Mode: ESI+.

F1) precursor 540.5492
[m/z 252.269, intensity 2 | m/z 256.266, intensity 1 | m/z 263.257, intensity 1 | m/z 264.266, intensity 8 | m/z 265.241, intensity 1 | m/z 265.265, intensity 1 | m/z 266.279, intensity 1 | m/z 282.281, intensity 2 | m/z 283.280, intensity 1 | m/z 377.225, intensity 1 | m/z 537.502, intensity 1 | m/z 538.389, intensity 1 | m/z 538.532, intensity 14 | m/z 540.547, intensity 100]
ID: Reads as inorganic or metal-containing ion. This scan alone may not settle the call. RT 548 s.

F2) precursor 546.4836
[m/z 250.253, intensity 1, label C17H32N+ | m/z 252.267, intensity 1, label C17H34N+ | m/z 262.254, intensity 1 | m/z 264.267, intensity 5, label C18H34N+ | m/z 265.271, intensity 1 | m/z 278.282, intensity 1, label C19H36N+ | m/z 282.279, intensity 1, label C18H36NO+ | m/z 363.333, intensity 1 | m/z 543.555, intensity 1 | m/z 544.497, intensity 1 | m/z 544.546, intensity 1 | m/z 546.484, intensity 100, label precursor]
ID: Tentatively the lipid Cer 35:4;O2 (C35H63NO3, [M+H]+). This scan alone may not settle the call. RT 550 s.

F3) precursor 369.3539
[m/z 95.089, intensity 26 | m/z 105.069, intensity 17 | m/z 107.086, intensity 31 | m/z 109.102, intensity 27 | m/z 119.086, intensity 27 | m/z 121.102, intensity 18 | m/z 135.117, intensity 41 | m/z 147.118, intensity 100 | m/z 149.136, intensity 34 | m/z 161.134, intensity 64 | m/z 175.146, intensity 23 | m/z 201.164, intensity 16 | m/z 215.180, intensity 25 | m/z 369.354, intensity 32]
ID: By mass alone: 135.117 C10H15+, 119.086 C9H11+, 105.069 C8H9+. No confident formula. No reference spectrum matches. RT 555 s.

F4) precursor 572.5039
[m/z 250.257, intensity 6 | m/z 264.263, intensity 11 | m/z 265.274, intensity 5 | m/z 266.285, intensity 14 | m/z 268.269, intensity 3 | m/z 278.203, intensity 4 | m/z 278.284, intensity 100, label C19H36N+ | m/z 279.286, intensity 3 | m/z 282.277, intensity 6, label C18H36NO+ | m/z 296.295, intensity 13, label C19H38NO+ | m/z 535.517, intensity 3 | m/z 558.504, intensity 4 | m/z 570.454, intensity 3 | m/z 572.500, intensity 68, label precursor]
ID: Tentatively the lipid Cer 37:5;O2 (C37H65NO3, [M+H]+). RT 557 s.

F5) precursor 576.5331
[m/z 149.130, intensity 3 | m/z 250.252, intensity 4 | m/z 262.246, intensity 3 | m/z 264.255, intensity 5 | m/z 266.282, intensity 15, label C18H36N+ | m/z 276.273, intensity 3 | m/z 278.283, intensity 100, label C19H36N+ | m/z 279.279, intensity 18 | m/z 280.292, intensity 3 | m/z 296.290, intensity 13 | m/z 297.300, intensity 5 | m/z 573.519, intensity 2]
ID: C37H70NO3+; most likely C37H69NO3 as [M+H]+. No structure assigned. This scan alone may not settle the call. RT 559 s.

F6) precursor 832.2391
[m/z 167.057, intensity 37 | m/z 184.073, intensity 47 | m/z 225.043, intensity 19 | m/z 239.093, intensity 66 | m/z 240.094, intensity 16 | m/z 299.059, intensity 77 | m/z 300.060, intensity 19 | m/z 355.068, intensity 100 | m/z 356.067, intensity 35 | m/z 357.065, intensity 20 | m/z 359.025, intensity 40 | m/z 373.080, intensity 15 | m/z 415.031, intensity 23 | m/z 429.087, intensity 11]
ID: Reads as siloxane background ion. RT 559 s.

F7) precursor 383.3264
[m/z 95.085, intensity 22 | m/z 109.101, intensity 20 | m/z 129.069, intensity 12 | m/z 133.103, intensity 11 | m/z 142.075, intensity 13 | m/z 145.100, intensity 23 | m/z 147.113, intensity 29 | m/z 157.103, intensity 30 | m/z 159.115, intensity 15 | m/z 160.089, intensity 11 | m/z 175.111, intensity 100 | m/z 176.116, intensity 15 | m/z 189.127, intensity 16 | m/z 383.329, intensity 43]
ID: Tentative formulas, best first: C22H43N2O3+ (43% of fragment height). The first would be C22H42N2O3 as [M+H]+. Assuming C22H43N2O3+: assigned ions: 189.127 C13H17O+, 175.111 C12H15O+, 145.100 C11H13+, 129.069 C10H9+, 109.101 C8H13+, 95.085 C7H11+. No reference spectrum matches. RT 560 s.

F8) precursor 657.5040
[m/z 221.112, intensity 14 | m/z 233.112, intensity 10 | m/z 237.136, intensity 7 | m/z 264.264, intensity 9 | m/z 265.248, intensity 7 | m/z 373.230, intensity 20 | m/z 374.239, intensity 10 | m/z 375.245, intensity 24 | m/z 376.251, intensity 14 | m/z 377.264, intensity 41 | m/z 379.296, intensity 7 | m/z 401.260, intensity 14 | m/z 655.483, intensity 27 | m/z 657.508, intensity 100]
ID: Ion formula probably C39H70NaO6+. RT 561 s.

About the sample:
Source given for the study: animalia
Acquired on: maXis
Preparation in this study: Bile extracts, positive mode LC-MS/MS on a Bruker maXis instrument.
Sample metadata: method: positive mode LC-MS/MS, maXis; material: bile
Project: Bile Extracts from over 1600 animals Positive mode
